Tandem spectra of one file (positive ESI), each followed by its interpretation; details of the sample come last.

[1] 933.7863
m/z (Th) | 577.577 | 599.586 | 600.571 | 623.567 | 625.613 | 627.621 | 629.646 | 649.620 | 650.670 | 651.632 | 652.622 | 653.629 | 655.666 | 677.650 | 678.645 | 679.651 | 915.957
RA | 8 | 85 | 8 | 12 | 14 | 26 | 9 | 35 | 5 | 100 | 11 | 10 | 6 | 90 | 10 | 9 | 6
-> Ion formula probably C59H106NaO6+. This scan alone may not settle the call. It comes off at 1710 s.

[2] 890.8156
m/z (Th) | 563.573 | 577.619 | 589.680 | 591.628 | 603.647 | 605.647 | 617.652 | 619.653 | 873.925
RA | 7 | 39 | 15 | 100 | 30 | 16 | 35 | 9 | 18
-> Ion formula C56H108NO6+; adduct and structure open. This scan alone may not settle the call. It comes off at 1711 s.

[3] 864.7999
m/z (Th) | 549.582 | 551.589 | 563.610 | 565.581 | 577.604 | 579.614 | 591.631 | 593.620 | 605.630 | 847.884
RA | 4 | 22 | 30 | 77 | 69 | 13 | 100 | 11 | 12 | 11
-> Ion formula C54H106NO6+; adduct and structure open. Likely class: Glycerolipids. This scan alone may not settle the call. It comes off at 1711 s.

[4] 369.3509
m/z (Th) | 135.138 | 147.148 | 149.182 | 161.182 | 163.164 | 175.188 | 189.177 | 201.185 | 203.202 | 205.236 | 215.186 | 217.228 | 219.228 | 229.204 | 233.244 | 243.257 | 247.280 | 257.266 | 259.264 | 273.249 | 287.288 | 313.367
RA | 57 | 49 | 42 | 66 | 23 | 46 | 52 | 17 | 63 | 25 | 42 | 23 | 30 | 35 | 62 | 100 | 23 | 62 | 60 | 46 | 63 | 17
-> Ion formula C27H45+; adduct and structure open. This scan alone may not settle the call. Much of the strong signal is not assigned to this ion. It comes off at 1712 s.

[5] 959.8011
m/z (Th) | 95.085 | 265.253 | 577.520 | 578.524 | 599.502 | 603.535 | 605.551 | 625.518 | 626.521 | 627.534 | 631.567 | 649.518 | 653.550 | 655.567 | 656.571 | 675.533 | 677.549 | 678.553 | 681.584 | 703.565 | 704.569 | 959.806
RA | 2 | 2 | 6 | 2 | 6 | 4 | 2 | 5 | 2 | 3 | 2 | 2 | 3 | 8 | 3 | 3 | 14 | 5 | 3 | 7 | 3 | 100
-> Ion formula probably C61H108NaO6+. It comes off at 1712 s.
Fragment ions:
  m/z 95.085 C7H11+
  m/z 265.253 C18H33O+
  m/z 577.520 C37H69O4+
  m/z 603.535 C39H71O4+
  m/z 605.551 C39H73O4+
  m/z 631.567 C41H75O4+
  m/z 655.567 C43H75O4+
  m/z 675.533 C43H72NaO4+
  m/z 681.584 C45H77O4+
  m/z 703.565 C45H76NaO4+
  m/z 959.806 precursor

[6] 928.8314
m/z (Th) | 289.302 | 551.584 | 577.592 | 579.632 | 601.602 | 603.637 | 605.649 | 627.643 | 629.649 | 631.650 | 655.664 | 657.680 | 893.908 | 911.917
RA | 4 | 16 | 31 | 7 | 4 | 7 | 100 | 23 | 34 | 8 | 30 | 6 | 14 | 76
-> Ion formula probably C59H110NO6+. It comes off at 1713 s.
Fragment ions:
  m/z 577.592 C39H77O2+
  m/z 627.643 C44H83O+
  m/z 655.664 C45H85NO+•

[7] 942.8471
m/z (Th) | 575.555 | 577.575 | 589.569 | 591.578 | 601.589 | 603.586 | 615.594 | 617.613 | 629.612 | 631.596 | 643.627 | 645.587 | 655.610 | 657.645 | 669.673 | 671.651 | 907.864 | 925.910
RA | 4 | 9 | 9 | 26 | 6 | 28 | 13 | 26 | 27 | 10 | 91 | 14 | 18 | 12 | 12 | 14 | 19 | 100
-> Ion formula probably C60H112NO6+. It comes off at 1714 s.

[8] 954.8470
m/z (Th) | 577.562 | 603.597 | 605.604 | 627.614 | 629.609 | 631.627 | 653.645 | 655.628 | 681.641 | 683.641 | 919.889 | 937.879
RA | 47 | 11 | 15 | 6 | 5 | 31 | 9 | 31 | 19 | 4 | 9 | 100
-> Ion formula probably C61H112NO6+. This scan alone may not settle the call. It comes off at 1716 s.

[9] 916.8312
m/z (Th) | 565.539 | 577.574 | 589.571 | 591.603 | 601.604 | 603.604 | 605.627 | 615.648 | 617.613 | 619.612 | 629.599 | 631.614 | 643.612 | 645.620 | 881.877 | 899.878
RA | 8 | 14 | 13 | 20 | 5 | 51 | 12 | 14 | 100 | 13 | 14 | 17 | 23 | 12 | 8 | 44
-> Ion formula probably C58H110NO6+. It comes off at 1716 s.

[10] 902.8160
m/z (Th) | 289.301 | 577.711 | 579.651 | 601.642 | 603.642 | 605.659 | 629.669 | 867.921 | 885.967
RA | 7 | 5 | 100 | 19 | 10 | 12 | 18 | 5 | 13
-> Ion formula C57H108NO6+; adduct and structure open. This scan alone may not settle the call. It comes off at 1716 s.

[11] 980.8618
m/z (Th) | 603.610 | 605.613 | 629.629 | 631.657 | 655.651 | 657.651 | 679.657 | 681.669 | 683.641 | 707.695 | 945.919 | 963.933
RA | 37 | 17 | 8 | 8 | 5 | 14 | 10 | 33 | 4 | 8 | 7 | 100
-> Ion formula probably C63H114NO6+. This scan alone may not settle the call. It comes off at 1718 s.

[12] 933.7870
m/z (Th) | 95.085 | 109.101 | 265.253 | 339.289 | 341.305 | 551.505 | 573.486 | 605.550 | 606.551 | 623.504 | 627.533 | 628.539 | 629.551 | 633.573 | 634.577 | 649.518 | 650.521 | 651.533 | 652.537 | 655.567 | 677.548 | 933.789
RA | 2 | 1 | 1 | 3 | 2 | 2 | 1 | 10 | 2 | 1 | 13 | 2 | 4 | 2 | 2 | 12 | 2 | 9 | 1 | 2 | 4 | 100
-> Ion formula probably C59H106NaO6+. It comes off at 1718 s.
Fragment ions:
  m/z 95.085 C7H11+
  m/z 109.101 C8H13+
  m/z 265.253 C18H33O+
  m/z 339.289 C21H39O3+
  m/z 341.305 C21H41O3+
  m/z 551.505 C35H67O4+
  m/z 573.486 C35H66NaO4+
  m/z 605.550 C39H73O4+
  m/z 623.504 C41H67O4+
  m/z 629.551 C41H73O4+
  m/z 649.518 C41H70NaO4+
  m/z 655.567 C43H75O4+
  m/z 677.548 C43H74NaO4+
  m/z 933.789 precursor

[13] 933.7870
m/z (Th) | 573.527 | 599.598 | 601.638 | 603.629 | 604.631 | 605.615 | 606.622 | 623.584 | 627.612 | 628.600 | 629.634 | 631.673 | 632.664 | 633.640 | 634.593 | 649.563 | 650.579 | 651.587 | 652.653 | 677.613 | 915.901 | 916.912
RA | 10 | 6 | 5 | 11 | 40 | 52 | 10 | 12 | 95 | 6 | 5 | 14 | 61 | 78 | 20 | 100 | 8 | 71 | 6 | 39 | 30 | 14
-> Ion formula probably C59H106NaO6+. This scan alone may not settle the call. It comes off at 1719 s.

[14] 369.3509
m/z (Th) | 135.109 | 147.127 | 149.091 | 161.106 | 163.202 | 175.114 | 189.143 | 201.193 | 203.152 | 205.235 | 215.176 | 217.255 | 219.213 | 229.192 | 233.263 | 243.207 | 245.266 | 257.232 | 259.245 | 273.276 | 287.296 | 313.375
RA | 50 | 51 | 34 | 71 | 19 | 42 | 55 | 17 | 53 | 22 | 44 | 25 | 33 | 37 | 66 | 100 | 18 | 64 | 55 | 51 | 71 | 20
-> Ion formula probably C27H45+. This scan alone may not settle the call. Much of the strong signal is not assigned to this ion. It comes off at 1720 s.

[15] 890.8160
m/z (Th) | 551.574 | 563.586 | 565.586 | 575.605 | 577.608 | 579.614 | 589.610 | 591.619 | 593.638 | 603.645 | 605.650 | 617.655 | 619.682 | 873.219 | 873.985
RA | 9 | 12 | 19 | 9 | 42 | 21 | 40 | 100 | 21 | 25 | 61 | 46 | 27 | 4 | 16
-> Ion formula probably C56H108NO6+. It comes off at 1721 s.

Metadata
Organism: Homo sapiens
Mass spectrometer: LTQ Orbitrap Velos
Study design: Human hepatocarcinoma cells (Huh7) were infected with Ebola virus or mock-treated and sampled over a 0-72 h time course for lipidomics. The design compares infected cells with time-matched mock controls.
Time: 48 h
Material: hepatocarcinoma cell line cells
Extract: chloroform/methanol lipid phase (MPLEx)
Treatment: mock infection (no virus)
Method: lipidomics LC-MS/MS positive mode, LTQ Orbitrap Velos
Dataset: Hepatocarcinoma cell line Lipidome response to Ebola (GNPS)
Tags: omics, lipidomics, Ebola
MassIVE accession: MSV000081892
